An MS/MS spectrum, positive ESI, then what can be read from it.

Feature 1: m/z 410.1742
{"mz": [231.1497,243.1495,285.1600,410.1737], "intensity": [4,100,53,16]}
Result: Tentative formulas, best first: C19H28N3O5S+ (100% of fragment height). Retention time: 172 s.

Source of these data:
Organism or sample type: Mus musculus
MS platform: Q Exactive
This injection: material: feces
Study: IHCair BSH mouse fecal QE
Repository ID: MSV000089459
